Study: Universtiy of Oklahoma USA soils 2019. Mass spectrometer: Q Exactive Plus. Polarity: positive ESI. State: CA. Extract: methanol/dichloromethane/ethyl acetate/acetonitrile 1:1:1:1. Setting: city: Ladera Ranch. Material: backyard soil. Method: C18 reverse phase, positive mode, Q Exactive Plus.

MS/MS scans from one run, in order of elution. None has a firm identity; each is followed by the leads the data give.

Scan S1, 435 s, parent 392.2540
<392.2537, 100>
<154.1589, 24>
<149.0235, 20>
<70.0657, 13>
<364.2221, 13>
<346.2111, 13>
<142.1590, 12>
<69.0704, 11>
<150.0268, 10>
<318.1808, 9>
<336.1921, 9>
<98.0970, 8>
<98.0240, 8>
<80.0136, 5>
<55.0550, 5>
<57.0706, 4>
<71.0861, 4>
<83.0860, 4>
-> Precursor loses C4H8 to 336.1921. By mass alone: 154.1589 C10H20N+, 142.1590 C9H20N+, 98.0970 C6H12N+, 98.0240 C4H4NO2+, 80.0136 C4H2NO+, 70.0657 C4H8N+, 69.0704 C5H9+, 55.0550 C4H7+. Commonly read as 70.0657 (proline immonium), though other structures fit. Ranked ion formulas (unconfirmed): C21H34N3O4+ (score 0.39, explains 82%).

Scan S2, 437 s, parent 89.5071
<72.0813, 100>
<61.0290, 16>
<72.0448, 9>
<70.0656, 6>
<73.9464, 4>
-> Not annotated.

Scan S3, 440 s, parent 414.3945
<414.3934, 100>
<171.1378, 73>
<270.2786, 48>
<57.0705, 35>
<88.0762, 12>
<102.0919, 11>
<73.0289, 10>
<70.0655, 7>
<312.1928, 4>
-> Assigned ions: 171.1378 C10H19O2+, 102.0919 C5H12NO+, 88.0762 C4H10NO+, 57.0705 C4H9+. Best ion formula, uncertain: C25H52NO3+. Confidence 0.53.

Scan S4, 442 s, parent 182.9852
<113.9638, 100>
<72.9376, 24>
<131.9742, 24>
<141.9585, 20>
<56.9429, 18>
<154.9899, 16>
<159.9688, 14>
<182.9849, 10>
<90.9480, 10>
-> Reads as inorganic or metal-containing ion. Confidence 0.80.

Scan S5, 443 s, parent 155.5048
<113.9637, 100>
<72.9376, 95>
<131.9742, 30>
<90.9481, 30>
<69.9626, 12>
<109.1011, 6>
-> Reads as inorganic or metal-containing ion. Confidence 0.80.

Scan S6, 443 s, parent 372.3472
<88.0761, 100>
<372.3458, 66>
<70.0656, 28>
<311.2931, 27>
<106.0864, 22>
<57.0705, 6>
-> Ranked ion formulas (unconfirmed): C22H46NO3+ (score 0.86, explains 67%). If right, neutral C22H45NO3, [M+H]+. If C22H46NO3+: main product ions: 88.0761 C4H10NO+, 70.0656 C4H8N+.

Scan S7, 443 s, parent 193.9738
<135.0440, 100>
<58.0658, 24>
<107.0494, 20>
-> Not annotated.

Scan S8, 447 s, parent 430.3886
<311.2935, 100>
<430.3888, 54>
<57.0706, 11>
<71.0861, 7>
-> Fragments: 71.0861 C5H11+, 57.0706 C4H9+. Composition C25H52NO4+; not identified further.

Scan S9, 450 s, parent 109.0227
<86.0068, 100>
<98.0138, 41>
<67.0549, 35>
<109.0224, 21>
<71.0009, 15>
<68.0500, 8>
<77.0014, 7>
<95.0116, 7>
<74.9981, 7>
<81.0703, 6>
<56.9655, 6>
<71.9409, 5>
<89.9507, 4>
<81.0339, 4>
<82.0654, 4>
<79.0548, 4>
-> Unknown.

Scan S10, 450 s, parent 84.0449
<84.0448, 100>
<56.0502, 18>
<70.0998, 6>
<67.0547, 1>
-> Precursor loses CO to 56.0502. C4H6NO+; most likely C4H5NO as [M+H]+. No structure assigned. Confidence 0.78.

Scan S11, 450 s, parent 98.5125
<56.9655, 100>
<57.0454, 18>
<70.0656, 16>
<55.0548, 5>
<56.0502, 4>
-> No annotation.

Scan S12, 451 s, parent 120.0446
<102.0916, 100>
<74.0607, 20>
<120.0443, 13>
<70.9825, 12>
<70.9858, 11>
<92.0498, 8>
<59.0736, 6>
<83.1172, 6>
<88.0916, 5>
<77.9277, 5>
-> By mass alone: 92.0498 C6H6N+.

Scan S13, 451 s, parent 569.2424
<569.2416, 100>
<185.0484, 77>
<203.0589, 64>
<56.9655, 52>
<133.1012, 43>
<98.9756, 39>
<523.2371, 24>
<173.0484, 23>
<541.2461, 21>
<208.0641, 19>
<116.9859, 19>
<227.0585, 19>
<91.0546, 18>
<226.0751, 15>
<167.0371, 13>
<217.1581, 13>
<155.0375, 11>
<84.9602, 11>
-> Precursor loses CH2O2 to 523.2371. By mass alone: 133.1012 C10H13+, 91.0546 C7H7+. Commonly read as 91.0546 (benzyl or tropylium), though other structures fit.

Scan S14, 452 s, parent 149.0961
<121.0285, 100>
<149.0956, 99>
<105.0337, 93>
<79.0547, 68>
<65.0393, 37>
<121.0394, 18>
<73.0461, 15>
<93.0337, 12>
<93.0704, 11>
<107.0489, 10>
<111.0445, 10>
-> Precursor loses C3H6 to 107.0489, C4H8 to 93.0337. Assigned ions: 107.0489 C7H7O+, 105.0337 C7H5O+, 93.0704 C7H9+, 93.0337 C6H5O+, 79.0547 C6H7+, 65.0393 C5H5+. Composition C10H13O+; not identified further. May be an in-source fragment. Confidence 1.00.

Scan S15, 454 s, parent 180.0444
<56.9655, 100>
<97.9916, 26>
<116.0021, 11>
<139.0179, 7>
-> Reads as calcium adduct ion (CaC6H10N3O+). Confidence 0.90.
